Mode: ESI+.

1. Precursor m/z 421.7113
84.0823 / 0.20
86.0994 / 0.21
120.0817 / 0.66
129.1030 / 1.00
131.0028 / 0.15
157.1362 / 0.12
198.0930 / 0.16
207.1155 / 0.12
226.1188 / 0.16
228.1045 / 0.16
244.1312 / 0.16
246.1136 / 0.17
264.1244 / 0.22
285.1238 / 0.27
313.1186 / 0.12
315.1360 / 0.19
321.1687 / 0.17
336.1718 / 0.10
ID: Low-mass fragments fit 120.0817 C8H10N+, 84.0823 C5H10N+. Possible markers: 120.0817 (phenylalanine immonium), 84.0823 (lysine or pipecolate immonium). RT 3.2 min.

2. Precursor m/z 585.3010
86.0979 / 0.36 (C5H12N+)
87.0570 / 0.11
129.1025 / 0.13 (C6H13N2O+)
133.0617 / 0.89 (C4H9N2O3+)
136.0771 / 1.00 (C8H10NO+)
143.1193 / 0.12 (C7H15N2O+)
181.0980 / 0.15 (C9H13N2O2+)
197.1299 / 0.11 (C10H17N2O2+)
229.1209 / 0.10
239.1507 / 0.17
240.1352 / 0.13 (C11H18N3O3+)
246.1440 / 0.24
268.1668 / 0.23 (C13H22N3O3+)
292.1310 / 0.36 (C14H18N3O4+)
340.1966 / 0.11
357.2256 / 0.19
381.2532 / 0.15 (C19H33N4O4+)
492.2923 / 0.10
ID: Ion formula probably C29H41N6O7+. This scan alone may not settle the call. RT 3.6 min.
Ranked candidates for C29H40N6O7 [M+H]+: NC(=O)CCC(NC(=O)C1CCCN1C(=O)C(N)Cc1ccccc1)C(=O)N1CCCC1C(=O)N1CCCC1C(=O)O (in silico): 14%; not listed: 86%

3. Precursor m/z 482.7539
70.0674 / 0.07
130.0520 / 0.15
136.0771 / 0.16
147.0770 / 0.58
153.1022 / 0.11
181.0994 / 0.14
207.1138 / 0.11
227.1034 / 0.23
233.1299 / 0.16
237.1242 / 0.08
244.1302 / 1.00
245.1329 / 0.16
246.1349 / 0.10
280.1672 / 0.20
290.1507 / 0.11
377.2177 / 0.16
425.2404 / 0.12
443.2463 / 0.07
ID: Low-mass fragments fit 147.0770 C5H11N2O3+, 136.0771 C8H10NO+. Possible markers: 136.0771 (tyrosine immonium). RT 2.9 min.

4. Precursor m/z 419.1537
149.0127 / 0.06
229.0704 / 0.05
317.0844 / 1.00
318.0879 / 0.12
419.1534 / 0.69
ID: Ion formula probably C16H28NaO11+. This scan alone may not settle the call. RT 2.7 min.

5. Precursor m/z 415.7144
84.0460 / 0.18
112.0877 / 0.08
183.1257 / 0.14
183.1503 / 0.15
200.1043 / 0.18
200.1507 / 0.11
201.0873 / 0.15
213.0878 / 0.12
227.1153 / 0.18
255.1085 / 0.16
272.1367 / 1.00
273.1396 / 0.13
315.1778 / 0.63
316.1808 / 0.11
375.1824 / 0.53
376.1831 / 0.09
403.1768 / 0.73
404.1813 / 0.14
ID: Low-mass fragments fit 84.0460 C4H6NO+. Possible markers: 84.0460 (glutamate or glutamine fragment). RT 3.2 min.

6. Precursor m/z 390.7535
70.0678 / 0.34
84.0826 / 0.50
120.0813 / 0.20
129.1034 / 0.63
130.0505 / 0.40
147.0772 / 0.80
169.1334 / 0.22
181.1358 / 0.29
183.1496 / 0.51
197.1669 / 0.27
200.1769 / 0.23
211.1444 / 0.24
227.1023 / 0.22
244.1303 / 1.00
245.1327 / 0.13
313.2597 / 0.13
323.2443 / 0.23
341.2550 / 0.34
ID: Low-mass fragments fit 147.0772 C5H11N2O3+, 130.0505 C5H8NO3+, 129.1034 C6H13N2O+, 120.0813 C8H10N+. Possible markers: 120.0813 (phenylalanine immonium). RT 3.4 min.

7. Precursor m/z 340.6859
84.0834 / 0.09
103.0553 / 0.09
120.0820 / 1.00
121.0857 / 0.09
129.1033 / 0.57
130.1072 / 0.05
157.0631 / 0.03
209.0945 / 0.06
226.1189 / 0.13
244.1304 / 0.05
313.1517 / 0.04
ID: Low-mass fragments fit 120.0820 C8H10N+, 103.0553 C8H7+. Possible markers: 120.0820 (phenylalanine immonium). RT 3.1 min.

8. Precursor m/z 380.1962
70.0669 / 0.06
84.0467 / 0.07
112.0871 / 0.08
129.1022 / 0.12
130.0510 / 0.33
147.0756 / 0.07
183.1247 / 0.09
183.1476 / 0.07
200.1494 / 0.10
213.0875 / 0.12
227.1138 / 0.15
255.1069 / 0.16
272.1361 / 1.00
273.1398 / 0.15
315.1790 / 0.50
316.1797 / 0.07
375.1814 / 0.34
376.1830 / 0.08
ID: Low-mass fragments fit 130.0510 C5H8NO3+, 112.0871 C5H10N3+. RT 2.9 min.

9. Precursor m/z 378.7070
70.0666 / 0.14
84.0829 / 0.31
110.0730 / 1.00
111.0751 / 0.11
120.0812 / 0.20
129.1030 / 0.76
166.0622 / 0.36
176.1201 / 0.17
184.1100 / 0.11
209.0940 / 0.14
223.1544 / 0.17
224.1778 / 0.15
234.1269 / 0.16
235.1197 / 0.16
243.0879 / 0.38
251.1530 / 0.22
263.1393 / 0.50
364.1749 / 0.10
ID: Low-mass fragments fit 120.0812 C8H10N+, 70.0666 C4H8N+. Possible markers: 120.0812 (phenylalanine immonium). RT 3.3 min.

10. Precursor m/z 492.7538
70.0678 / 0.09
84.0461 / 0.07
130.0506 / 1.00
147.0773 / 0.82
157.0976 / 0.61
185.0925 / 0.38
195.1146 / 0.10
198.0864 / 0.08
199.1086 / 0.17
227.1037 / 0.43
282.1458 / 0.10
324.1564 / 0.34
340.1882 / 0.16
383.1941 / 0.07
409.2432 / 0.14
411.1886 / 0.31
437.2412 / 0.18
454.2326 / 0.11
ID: Low-mass fragments fit 147.0773 C5H11N2O3+, 130.0506 C5H8NO3+. RT 3.3 min.

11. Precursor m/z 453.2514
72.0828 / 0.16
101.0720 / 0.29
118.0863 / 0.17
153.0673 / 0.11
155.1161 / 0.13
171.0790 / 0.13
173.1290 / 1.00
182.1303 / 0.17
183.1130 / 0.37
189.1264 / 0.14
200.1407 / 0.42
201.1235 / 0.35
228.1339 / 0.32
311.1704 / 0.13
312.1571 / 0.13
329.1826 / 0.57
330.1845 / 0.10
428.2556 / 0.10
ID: Low-mass fragments fit 118.0863 C5H12NO2+, 101.0720 C4H9N2O+. RT 3.4 min.

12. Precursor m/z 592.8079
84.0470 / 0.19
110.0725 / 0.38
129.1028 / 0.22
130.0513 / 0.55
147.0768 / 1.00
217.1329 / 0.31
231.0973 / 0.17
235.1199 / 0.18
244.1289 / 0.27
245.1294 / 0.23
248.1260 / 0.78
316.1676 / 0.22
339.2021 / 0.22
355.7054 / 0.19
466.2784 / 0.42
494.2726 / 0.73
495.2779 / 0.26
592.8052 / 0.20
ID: Low-mass fragments fit 147.0768 C5H11N2O3+, 130.0513 C5H8NO3+. RT 3.2 min.

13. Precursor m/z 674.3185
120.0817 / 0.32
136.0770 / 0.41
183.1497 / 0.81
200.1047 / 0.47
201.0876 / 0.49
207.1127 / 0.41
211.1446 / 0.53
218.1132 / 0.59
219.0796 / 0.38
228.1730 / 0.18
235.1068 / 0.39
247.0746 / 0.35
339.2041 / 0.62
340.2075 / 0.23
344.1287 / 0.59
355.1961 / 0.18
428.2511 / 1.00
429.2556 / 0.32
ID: Low-mass fragments fit 136.0770 C8H10NO+, 120.0817 C8H10N+. Possible markers: 136.0770 (tyrosine immonium), 120.0817 (phenylalanine immonium). RT 3.5 min.

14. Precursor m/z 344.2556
70.0686 / 0.08
84.0456 / 0.06 (C4H6NO+)
86.0980 / 1.00 (C5H12N+)
87.1013 / 0.05
130.0697 / 0.04
199.1810 / 0.40 (C11H23N2O+)
229.1563 / 0.07 (C11H21N2O3+)
231.1697 / 0.15
253.1457 / 0.06
283.1752 / 0.04
328.1667 / 0.04
335.6885 / 0.05
ID: Tentatively Leu-Ile-Val, CCC(C)C(NC(=O)C(N)CC(C)C)C(=O)NC(C(=O)O)C(C)C or a related isomer (C17H33N3O4, [M+H]+). RT 3.5 min.
Ranked candidates for C17H33N3O4 [M+H]+: Ile-Ile-Val, CCC(C)C(N)C(=O)NC(C(=O)NC(C(=O)O)C(C)C)C(C)CC: 18%; Leu-Ile-Val, CCC(C)C(NC(=O)C(N)CC(C)C)C(=O)NC(C(=O)O)C(C)C: 7%; Ile-Leu-Val, CCC(C)C(N)C(=O)NC(CC(C)C)C(=O)NC(C(=O)O)C(C)C: 7%; Leu-Leu-Val, CC(C)CC(N)C(=O)NC(CC(C)C)C(=O)NC(C(=O)O)C(C)C: 5%; not listed: 63%

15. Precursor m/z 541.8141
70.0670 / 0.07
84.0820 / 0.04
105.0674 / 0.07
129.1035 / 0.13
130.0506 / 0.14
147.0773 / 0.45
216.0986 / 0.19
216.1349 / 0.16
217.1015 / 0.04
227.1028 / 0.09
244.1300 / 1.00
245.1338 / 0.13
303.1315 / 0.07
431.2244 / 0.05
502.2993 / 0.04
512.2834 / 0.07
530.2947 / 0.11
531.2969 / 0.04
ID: Low-mass fragments fit 147.0773 C5H11N2O3+, 130.0506 C5H8NO3+, 129.1035 C6H13N2O+. RT 3.5 min.

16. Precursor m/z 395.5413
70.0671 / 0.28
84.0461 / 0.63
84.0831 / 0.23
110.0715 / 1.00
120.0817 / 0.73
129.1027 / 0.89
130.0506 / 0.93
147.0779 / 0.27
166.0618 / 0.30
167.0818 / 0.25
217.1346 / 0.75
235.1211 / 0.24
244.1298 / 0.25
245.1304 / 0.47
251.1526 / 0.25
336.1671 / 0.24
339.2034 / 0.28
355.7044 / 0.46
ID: Low-mass fragments fit 130.0506 C5H8NO3+, 120.0817 C8H10N+, 110.0715 C5H8N3+. Possible markers: 120.0817 (phenylalanine immonium), 110.0715 (histidine immonium). RT 3.2 min.

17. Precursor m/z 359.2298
85.0292 / 0.07 (C4H5O2+)
86.0979 / 1.00 (C5H12N+)
87.1010 / 0.05
126.0921 / 0.37 (C7H12NO+)
127.0406 / 0.13 (C6H7O3+)
133.0615 / 0.47 (C4H9N2O3+)
144.1041 / 0.10
145.0542 / 0.07
154.0830 / 0.07 (C3H12N3O4+)
197.1289 / 0.44 (C10H17N2O2+)
198.1318 / 0.05
199.1806 / 0.51 (C11H23N2O+)
225.1238 / 0.11 (C11H17N2O3+)
227.1774 / 0.05 (C12H23N2O2+)
229.1216 / 0.14 (C13H15N3O+•)
246.1456 / 0.23 (C10H20N3O4+)
260.1159 / 0.06
342.1985 / 0.05
ID: Likely formula C16H30N4O5 ([M+H]+, ion C16H31N4O5+). Likely class: Polypeptides. RT 0.9 min.
Ranked candidates for C16H30N4O5 [M+H]+: Ile-Leu-Asn, CCC(C)C(N)C(=O)NC(CC(C)C)C(=O)NC(CC(N)=O)C(=O)O: 10%; Leu-Leu-Asn, CC(C)CC(N)C(=O)NC(CC(C)C)C(=O)NC(CC(N)=O)C(=O)O: 6%; Leu-Ile-Asn, CCC(C)C(NC(=O)C(N)CC(C)C)C(=O)NC(CC(N)=O)C(=O)O: 5%; Ile-Ile-Asn, CCC(C)C(N)C(=O)NC(C(=O)NC(CC(N)=O)C(=O)O)C(C)CC: 5%; not listed: 74%

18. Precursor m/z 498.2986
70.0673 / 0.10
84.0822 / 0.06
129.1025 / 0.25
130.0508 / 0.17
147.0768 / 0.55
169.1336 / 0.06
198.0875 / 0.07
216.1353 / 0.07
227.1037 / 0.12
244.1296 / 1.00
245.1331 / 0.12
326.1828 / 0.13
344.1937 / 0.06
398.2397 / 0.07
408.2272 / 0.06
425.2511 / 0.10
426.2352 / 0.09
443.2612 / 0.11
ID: Low-mass fragments fit 147.0768 C5H11N2O3+, 130.0508 C5H8NO3+, 84.0822 C5H10N+. RT 3.5 min.

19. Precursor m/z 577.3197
145.0981 / 0.38 (C6H13N2O2+)
161.0934 / 0.35 (C6H13N2O3+)
171.0773 / 0.89 (C7H11N2O3+)
173.0927 / 0.63 (C7H13N2O3+)
173.1291 / 0.80 (C8H17N2O2+)
183.1136 / 0.61 (C9H15N2O2+)
189.0875 / 0.50 (C7H13N2O4+)
189.1242 / 0.90 (C8H17N2O3+)
201.1240 / 1.00 (C9H17N2O3+)
242.1144 / 0.73 (C10H16N3O4+)
252.1337 / 0.45
270.1463 / 0.77 (C12H20N3O4+)
272.1255 / 0.56 (C11H18N3O5+)
343.1622 / 0.45
371.1932 / 0.67
442.2313 / 0.49 (C19H32N5O7+)
460.2409 / 0.38 (C19H34N5O8+)
577.3204 / 0.35 (C24H45N6O10+ (precursor))
ID: [M+H]+ of C24H44N6O10; probably CC(NC(=O)C(NC(=O)C(CO)NC(=O)C(NC(=O)C(N)C(C)C)C(C)O)C(C)O)C(=O)NC(C(=O)O)C(C)C or a near isomer. Likely class: Carboxylic acids and derivatives. RT 1.2 min.
Ranked candidates for C24H44N6O10 [M+H]+: CC(NC(=O)C(NC(=O)C(CO)NC(=O)C(NC(=O)C(N)C(C)C)C(C)O)C(C)O)C(=O)NC(C(=O)O)C(C)C: 71%; not listed: 29%

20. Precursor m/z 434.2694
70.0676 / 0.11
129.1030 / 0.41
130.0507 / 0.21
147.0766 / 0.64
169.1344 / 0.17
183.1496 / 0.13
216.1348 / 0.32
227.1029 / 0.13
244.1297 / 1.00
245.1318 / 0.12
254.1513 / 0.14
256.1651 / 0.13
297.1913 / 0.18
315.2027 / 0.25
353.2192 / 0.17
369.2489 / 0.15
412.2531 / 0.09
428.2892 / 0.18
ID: Low-mass fragments fit 147.0766 C5H11N2O3+, 130.0507 C5H8NO3+. RT 3.5 min.

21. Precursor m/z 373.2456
83.0616 / 0.10 (C4H7N2+)
84.0461 / 0.21
86.0984 / 0.22
101.0723 / 0.08 (C4H9N2O+)
129.0662 / 0.56 (C5H9N2O2+)
130.0694 / 0.03
132.1033 / 0.12 (C6H14NO2+)
141.0663 / 0.04 (C6H9N2O2+)
152.1073 / 0.18 (C9H14NO+)
169.1346 / 0.25 (C9H17N2O+)
196.1449 / 1.00 (C10H18N3O+)
197.1291 / 0.70 (C10H17N2O2+)
198.1328 / 0.07
214.1553 / 0.41 (C10H20N3O2+)
224.1402 / 0.09 (C11H18N3O2+)
245.1870 / 0.04 (C12H25N2O3+)
355.2348 / 0.08 (C17H31N4O4+)
ID: Tentatively Gln-Leu-Ile, CCC(C)C(NC(=O)C(CC(C)C)NC(=O)C(N)CCC(N)=O)C(=O)O or a related isomer (C17H32N4O5, [M+H]+). Likely class: Carboxylic acids and derivatives. RT 3.3 min.
Ranked candidates for C17H32N4O5 [M+H]+: Gln-Ile-Leu, CCC(C)C(NC(=O)C(N)CCC(N)=O)C(=O)NC(CC(C)C)C(=O)O: 13%; Gln-Leu-Leu, CC(C)CC(NC(=O)C(CC(C)C)NC(=O)C(N)CCC(N)=O)C(=O)O: 12%; Gln-Leu-Ile, CCC(C)C(NC(=O)C(CC(C)C)NC(=O)C(N)CCC(N)=O)C(=O)O: 8%; Gln-Ile-Ile, CCC(C)C(NC(=O)C(NC(=O)C(N)CCC(N)=O)C(C)CC)C(=O)O: 6%; not listed: 61%

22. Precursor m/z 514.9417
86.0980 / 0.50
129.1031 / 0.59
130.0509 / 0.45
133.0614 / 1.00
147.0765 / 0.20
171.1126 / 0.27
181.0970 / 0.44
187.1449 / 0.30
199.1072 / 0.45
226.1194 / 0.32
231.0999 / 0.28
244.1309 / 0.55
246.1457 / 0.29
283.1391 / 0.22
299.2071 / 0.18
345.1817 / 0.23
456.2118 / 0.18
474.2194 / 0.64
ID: Low-mass fragments fit 147.0765 C5H11N2O3+, 130.0509 C5H8NO3+, 86.0980 C5H12N+. Possible markers: 86.0980 (leucine or isoleucine immonium). RT 3.5 min.

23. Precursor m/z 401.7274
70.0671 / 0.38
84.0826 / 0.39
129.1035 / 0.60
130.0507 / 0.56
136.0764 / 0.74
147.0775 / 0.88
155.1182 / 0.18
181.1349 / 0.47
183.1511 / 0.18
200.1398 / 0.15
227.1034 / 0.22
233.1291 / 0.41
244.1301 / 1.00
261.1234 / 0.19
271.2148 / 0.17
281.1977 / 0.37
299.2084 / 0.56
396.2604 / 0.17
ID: Low-mass fragments fit 147.0775 C5H11N2O3+, 130.0507 C5H8NO3+, 129.1035 C6H13N2O+. RT 2.9 min.

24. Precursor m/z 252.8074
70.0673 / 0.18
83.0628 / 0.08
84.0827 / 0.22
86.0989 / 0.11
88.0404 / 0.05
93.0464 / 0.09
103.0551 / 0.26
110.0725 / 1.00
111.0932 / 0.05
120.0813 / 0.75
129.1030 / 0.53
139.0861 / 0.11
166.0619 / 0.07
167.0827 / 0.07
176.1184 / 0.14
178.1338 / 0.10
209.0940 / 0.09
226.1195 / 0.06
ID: Unassigned. RT 3.3 min.

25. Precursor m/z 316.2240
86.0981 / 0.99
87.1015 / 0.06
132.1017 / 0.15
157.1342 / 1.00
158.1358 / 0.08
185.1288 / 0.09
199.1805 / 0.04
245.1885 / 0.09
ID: Composition C15H30N3O4+; not identified further. This scan alone may not settle the call. RT 3.5 min.

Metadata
Source given for the study: food metagenome
MS platform: maXis
Study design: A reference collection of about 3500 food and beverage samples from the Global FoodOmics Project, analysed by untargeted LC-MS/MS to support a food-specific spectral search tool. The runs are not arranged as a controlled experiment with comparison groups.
Extract: ethanol
Material: food and beverage
Method: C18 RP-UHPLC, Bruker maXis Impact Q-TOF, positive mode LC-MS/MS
Data set: Global Foodomics dataset 3500
